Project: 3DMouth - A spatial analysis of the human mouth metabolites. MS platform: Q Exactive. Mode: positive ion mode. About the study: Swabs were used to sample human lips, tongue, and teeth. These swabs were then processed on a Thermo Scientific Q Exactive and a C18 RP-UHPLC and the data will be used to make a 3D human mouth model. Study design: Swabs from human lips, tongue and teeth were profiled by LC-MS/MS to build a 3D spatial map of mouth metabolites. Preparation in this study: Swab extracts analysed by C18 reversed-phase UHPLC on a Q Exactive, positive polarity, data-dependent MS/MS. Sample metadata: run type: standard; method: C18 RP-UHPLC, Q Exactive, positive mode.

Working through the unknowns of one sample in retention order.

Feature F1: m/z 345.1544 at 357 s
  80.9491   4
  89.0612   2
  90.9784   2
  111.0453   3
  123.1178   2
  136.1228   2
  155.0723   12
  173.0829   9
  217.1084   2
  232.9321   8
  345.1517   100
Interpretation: Possibly a dimer of the ion at 173.0829. By mass alone: 123.1178 C9H15+, 89.0612 C4H9O2+. Often a marker: 89.0612 (polyethylene glycol unit); isomers are possible.

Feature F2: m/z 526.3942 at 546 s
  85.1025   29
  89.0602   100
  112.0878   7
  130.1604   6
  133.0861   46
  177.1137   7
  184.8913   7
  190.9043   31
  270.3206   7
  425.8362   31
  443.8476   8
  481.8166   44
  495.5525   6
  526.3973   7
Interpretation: By mass alone: 130.1604 C8H20N+, 89.0602 C4H9O2+, 85.1025 C6H13+. Often a marker: 89.0602 (polyethylene glycol unit); isomers are possible.

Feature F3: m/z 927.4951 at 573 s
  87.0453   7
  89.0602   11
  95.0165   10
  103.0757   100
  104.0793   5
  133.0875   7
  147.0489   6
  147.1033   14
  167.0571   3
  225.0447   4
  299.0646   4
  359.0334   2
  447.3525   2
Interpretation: By mass alone: 89.0602 C4H9O2+, 87.0453 C4H7O2+.

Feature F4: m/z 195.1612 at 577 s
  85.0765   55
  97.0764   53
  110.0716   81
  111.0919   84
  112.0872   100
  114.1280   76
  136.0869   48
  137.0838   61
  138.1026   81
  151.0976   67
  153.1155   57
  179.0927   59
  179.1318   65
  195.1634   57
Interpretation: Neutral losses: C3H6 to 153.1155, C3H9N to 136.0869. Formula candidates: C10H19N4+ (score 0.87, explains 86%). If right, neutral C10H18N4, [M+H]+. Assuming C10H19N4+: main product ions: 153.1155 C7H13N4+, 151.0976 C7H11N4+, 138.1026 C7H12N3+, 137.0838 C6H9N4+, 136.0869 C7H10N3+, 114.1280 C7H16N+, 112.0872 C5H10N3+, 111.0919 C6H11N2+, 110.0716 C5H8N3+, 97.0764 C5H9N2+, 85.0765 C4H9N2+.

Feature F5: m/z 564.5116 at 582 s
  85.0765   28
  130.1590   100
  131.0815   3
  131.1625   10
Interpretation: By mass alone: 130.1590 C8H20N+, 85.0765 C4H9N2+. Formula candidates: C34H66N3O3+ (score 0.31, explains 80%).

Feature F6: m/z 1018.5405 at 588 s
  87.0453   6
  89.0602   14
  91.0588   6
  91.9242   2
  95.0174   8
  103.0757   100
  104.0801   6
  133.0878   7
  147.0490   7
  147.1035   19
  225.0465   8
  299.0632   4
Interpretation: By mass alone: 89.0602 C4H9O2+, 87.0453 C4H7O2+.
